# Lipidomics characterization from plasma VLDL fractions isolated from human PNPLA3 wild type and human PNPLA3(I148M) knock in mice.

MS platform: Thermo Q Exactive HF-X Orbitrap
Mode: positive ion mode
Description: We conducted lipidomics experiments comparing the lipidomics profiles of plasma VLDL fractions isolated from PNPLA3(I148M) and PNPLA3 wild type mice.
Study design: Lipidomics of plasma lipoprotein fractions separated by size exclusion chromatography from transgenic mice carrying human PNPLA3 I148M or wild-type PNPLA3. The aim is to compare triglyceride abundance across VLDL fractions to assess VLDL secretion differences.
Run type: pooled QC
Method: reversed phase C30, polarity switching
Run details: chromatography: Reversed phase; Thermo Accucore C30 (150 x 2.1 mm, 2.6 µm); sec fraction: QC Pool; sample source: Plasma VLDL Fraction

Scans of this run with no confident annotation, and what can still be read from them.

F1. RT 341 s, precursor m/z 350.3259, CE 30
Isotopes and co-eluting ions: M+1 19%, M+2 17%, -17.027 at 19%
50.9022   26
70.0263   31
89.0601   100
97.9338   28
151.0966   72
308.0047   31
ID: Tentatively 2-[2-(2-tridecoxyethoxy)ethoxy]ethanol, CCCCCCCCCCCCCOCCOCCOCCO or a related isomer (C19H40O4, [M+NH4]+). (p = 0.60).
Structure candidates for C19H40O4 [M+NH4]+, most likely first: 0.60 2-[2-(2-tridecoxyethoxy)ethoxy]ethanol, CCCCCCCCCCCCCOCCOCCOCCO; 0.40 other
Annotated peaks: 151.0966 C6H15O4+

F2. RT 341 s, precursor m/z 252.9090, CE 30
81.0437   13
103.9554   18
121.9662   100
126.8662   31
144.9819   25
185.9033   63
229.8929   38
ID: Likely inorganic or metal-containing ion. (p = 0.80)

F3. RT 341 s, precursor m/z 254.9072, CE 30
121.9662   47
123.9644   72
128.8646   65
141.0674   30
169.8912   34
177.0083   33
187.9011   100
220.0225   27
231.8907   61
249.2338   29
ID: Likely inorganic or metal-containing ion. (p = 0.80)

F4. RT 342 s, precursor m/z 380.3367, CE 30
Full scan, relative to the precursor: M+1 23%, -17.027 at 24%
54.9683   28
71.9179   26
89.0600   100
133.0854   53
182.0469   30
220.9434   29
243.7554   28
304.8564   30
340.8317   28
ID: Tentatively 3,6,9,12-Tetraoxatetracosan-1-ol, CCCCCCCCCCCCOCCOCCOCCOCCO or a related isomer (C20H42O5, [M+NH4]+). Much of the strong signal is not assigned to this ion.

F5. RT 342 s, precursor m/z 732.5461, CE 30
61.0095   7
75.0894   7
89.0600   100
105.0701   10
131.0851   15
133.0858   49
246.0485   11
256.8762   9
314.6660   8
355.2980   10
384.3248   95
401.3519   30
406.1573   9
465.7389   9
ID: Ion formula probably C36H78NO13+. This scan alone may not settle the call. (p = 0.73) The spectrum may be mixed.
Structure candidates for C36H74O13 [M+NH4]+, most likely first: 0.24 CCCCCCCCCCCCOCCOCCOCCOCCOCCOCCOCCOCCOCCOCCOCCOCCO; 0.03 CCCCCCCOCCOCCOCCOCCOCCOCCOCCOCCOCCOCCOCCOCCOCCCCC; 0.03 CCCCCCOCCOCCOCCOCCOCCOCCOCCOCCOCCOCCOCCOCCOCCCCCC; 0.03 CCCCCCCCOCCOCCOCCOCCOCCOCCOCCOCCOCCOCCOCCOCCOCCCC; 0.67 other
Annotated peaks: 133.0858 C6H13O3+; 131.0851 C10H11+; 105.0701 C8H9+; 89.0600 C4H9O2+

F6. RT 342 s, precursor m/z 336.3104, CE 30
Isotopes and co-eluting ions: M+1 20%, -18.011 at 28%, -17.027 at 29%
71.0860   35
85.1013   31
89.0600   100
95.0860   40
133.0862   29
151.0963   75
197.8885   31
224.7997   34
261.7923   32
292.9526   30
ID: Likely Triethylene Glycol Monododecyl Ether, CCCCCCCCCCCCOCCOCCOCCO or a close isomer (C18H38O4, [M+NH4]+). Likely class: Organooxygen compounds. (p = 0.89).
Structure candidates for C18H38O4 [M+NH4]+, most likely first: 0.36 Triethylene Glycol Monododecyl Ether, CCCCCCCCCCCCOCCOCCOCCO; 0.03 2-[2-[2-(10-methylundecoxy)ethoxy]ethoxy]ethanol, CC(C)CCCCCCCCCOCCOCCOCCO; 0.61 other
Annotated peaks: 151.0963 C6H15O4+; 95.0860 C7H11+; 85.1013 C6H13+; 71.0860 C5H11+

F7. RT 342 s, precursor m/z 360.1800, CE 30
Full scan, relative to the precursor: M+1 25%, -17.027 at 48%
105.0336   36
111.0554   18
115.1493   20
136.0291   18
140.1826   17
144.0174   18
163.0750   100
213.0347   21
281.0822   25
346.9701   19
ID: Ion formula probably C20H26NO5+.

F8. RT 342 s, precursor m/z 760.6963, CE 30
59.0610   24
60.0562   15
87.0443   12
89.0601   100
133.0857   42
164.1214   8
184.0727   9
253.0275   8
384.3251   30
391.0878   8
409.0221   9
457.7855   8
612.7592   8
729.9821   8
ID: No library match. Formula: undetermined. Fragments with one fitting formula: 133.0857 C6H13O3+, 89.0601 C4H9O2+, 87.0443 C4H7O2+. Commonly read as 133.0857 (polyethylene glycol unit), 89.0601 (polyethylene glycol unit), though other structures fit. The spectrum may be mixed.

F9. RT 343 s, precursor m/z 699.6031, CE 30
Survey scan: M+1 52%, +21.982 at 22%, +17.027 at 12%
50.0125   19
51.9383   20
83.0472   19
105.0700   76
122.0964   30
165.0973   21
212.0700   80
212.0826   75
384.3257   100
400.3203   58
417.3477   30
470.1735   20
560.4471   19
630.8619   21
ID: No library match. Formula: undetermined. Fragments with one fitting formula: 122.0964 C8H12N+, 105.0700 C8H9+.

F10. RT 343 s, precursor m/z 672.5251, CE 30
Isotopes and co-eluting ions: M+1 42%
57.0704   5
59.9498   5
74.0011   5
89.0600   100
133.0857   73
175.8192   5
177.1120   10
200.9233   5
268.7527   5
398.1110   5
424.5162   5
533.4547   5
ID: Likely formula C34H70O11 ([M+NH4]+, ion C34H74NO11+). (p = 0.88).
Structure candidates for C34H70O11 [M+NH4]+, most likely first: 0.28 CCCCCCCCCCCCCCOCCOCCOCCOCCOCCOCCOCCOCCOCCOCCO; 0.05 CCCCCCCCCCCCC(C)OCCOCCOCCOCCOCCOCCOCCOCCOCCOCCO (in silico); 0.67 other
Annotated peaks: 177.1120 C8H17O4+; 133.0857 C6H13O3+; 89.0600 C4H9O2+; 57.0704 C4H9+

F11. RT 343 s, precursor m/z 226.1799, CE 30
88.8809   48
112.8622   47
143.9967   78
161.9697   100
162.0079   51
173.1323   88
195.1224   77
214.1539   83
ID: Composition C13H24NO2+; not identified further. Another ion of the same compound would help confirm this. Much of the strong signal is not assigned to this ion. The spectrum may be mixed.

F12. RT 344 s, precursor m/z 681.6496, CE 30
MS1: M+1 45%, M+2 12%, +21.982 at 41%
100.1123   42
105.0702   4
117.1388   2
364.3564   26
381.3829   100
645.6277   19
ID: Composition C42H85N2O4+; not identified further.

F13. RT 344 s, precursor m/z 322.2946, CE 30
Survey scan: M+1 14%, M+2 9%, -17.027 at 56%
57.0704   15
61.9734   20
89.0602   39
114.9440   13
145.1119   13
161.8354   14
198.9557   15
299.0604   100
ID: Likely siloxane background ion. (p = 0.95)

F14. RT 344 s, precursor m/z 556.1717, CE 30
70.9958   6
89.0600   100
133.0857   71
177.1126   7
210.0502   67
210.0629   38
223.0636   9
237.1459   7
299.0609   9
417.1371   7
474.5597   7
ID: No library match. Formula: undetermined. Fragments with one fitting formula: 133.0857 C6H13O3+, 89.0600 C4H9O2+. Commonly read as 133.0857 (polyethylene glycol unit), 89.0600 (polyethylene glycol unit), though other structures fit. The spectrum may be mixed.

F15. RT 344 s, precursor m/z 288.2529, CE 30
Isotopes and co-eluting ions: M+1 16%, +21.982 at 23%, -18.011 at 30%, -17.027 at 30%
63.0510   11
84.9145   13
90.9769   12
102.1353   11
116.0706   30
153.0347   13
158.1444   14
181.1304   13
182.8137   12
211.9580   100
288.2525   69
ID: Ion formula probably C16H34NO3+. Much of the strong signal is not assigned to this ion.
